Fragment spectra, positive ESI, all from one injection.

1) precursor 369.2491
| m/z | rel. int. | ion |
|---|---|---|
| 58.0650 | 87 | C3H8N+ |
| 84.0809 | 100 | C5H10N+ |
| 116.1065 | 15 | C6H14NO+ |
| 173.8551 | 11 |  |
| 241.1570 | 12 | C15H19N3+• |
| 369.2492 | 93 | C18H33N4O4+ (precursor) |
Assignment: Ion formula probably C18H33N4O4+. Estimated probability 0.77. It comes off at 683 s. CE 50.

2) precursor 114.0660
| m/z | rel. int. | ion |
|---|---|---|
| 43.0179 | 12 | C2H3O+ |
| 44.0494 | 99 | C2H6N+ |
| 55.0545 | 9 |  |
| 57.0606 | 7 |  |
| 58.0652 | 9 | C3H8N+ |
| 68.0495 | 7 |  |
| 72.0810 | 29 |  |
| 86.0597 | 9 |  |
| 86.0714 | 7 | C3H8N3+ |
| 114.0660 | 100 | C4H8N3O+ (precursor) |
Assignment: Likely Creatinine, CN1CC(=O)NC1=N (C4H7N3O, [M+H]+). Likely class: Carboxylic acids and derivatives. Estimated probability 0.87. It comes off at 684 s. CE 50.
Ranked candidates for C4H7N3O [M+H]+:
  Creatinine, CN1CC(=O)NC1=N, p=0.87
  other, p=0.13

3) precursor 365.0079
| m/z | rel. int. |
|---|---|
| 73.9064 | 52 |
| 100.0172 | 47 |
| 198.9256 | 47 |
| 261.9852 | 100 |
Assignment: Reads as inorganic or metal-containing ion. Estimated probability 0.65. It comes off at 683 s. CE 50.

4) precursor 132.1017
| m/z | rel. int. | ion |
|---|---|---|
| 44.0495 | 12 | C2H6N+ |
| 69.0698 | 6 | C5H9+ |
| 86.0963 | 100 | C5H12N+ |
| 132.1021 | 7 | C6H14NO2+ (precursor) |
Assignment: [M+H]+ of C6H13NO2; probably Leucine, CC(C)CC(N)C(=O)O or a near isomer. Likely class: Carboxylic acids and derivatives. Estimated probability 0.82. It comes off at 685 s. CE 50.
Ranked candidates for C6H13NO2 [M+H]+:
  Leucine, CC(C)CC(N)C(=O)O, p=0.82
  other, p=0.18

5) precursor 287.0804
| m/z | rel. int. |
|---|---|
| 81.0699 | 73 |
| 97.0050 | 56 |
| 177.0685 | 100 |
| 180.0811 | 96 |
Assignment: Ion formula probably C9H21O6P2+. A better scan would help confirm this. It comes off at 684 s. CE 50.

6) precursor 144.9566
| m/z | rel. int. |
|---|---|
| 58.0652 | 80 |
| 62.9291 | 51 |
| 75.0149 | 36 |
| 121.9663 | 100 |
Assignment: Reads as inorganic or metal-containing ion. A better scan would help confirm this. Estimated probability 0.78. The spectrum may be mixed. It comes off at 684 s. CE 50.

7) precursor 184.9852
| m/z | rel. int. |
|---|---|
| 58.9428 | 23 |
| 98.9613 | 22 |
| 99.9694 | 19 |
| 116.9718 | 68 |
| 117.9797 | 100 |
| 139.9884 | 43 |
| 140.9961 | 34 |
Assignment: Reads as inorganic or metal-containing ion. Estimated probability 0.80. It comes off at 682 s. CE 50.

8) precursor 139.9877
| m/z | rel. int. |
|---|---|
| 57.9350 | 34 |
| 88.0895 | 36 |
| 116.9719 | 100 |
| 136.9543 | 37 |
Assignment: Reads as inorganic or metal-containing ion. Estimated probability 0.65. It comes off at 685 s. CE 50.

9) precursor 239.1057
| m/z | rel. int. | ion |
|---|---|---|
| 86.0607 | 24 | C4H8NO+ |
| 89.0597 | 88 | C4H9O2+ |
| 94.9553 | 24 |  |
| 131.1172 | 28 | C6H15N2O+ |
| 204.2345 | 26 |  |
| 239.1064 | 100 | C8H19N2O4S+ (precursor) |
Assignment: Ion C8H19N2O4S+, likely [M+H]+ of C8H18N2O4S; structure open. Estimated probability 0.74. The spectrum may be mixed. It comes off at 684 s. CE 50.
Ranked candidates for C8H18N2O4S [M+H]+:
  4-(2-Hydroxyethyl)-1-piperazineethanesulfonic acid, O=S(=O)(O)CCN1CCN(CCO)CC1, p=0.34
  other, p=0.66

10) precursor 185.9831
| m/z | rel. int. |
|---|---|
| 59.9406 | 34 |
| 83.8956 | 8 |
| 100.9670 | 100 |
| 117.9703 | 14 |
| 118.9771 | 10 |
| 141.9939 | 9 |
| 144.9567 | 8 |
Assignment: Reads as inorganic or metal-containing ion. Estimated probability 0.80. It comes off at 682 s. CE 50.

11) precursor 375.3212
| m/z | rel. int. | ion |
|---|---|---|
| 73.9147 | 56 |  |
| 84.0809 | 100 | C5H10N+ |
| 86.0963 | 71 | C5H12N+ |
| 108.9344 | 51 |  |
Assignment: Ion formula probably C20H43N2O4+. Estimated probability 0.89. It comes off at 682 s. CE 50.

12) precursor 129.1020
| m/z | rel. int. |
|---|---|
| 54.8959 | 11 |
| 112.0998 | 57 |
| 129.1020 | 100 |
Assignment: Ion formula C6H13N2O+; adduct and structure open. A better scan would help confirm this. Estimated probability 0.98. It comes off at 684 s. CE 50.
Ranked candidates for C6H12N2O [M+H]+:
  CCC1=NCCCN1O, p=0.06
  1-ethyl-3-hydroxy-2-methyl-2H-imidazole, CCN1C=CN(O)C1C, p=0.05
  1-oxido-4-aza-1-azoniabicyclo[2.2.2]octane, [O-][N+]12CCN(CC1)CC2, p=0.05
  CCN1CCCC1=NO (in silico), p=0.04
  other, p=0.80

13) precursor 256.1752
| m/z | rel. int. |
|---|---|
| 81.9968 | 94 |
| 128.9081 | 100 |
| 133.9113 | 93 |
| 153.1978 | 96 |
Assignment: Ion formula C10H26NO6+; adduct and structure open. Another ion of the same compound would help confirm this. Much of the strong signal is not assigned to this ion. It comes off at 685 s. CE 50.

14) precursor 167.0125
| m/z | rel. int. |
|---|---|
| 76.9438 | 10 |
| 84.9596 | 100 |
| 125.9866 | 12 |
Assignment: Reads as calcium adduct ion (CaC5H7N2O2+). A better scan would help confirm this. Estimated probability 0.87. It comes off at 684 s. CE 50.

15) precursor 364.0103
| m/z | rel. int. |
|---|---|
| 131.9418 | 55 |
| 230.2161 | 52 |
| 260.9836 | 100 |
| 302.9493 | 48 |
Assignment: Reads as inorganic or metal-containing ion. Estimated probability 0.65. It comes off at 682 s. CE 50.

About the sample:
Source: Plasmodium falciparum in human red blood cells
Mass spectrometer: Thermo Orbitrap Exploris 240
Health: infected
Strain: PfD7-GFP
Material: red blood cells
Time: 8 h
Dose: 41 µM
Run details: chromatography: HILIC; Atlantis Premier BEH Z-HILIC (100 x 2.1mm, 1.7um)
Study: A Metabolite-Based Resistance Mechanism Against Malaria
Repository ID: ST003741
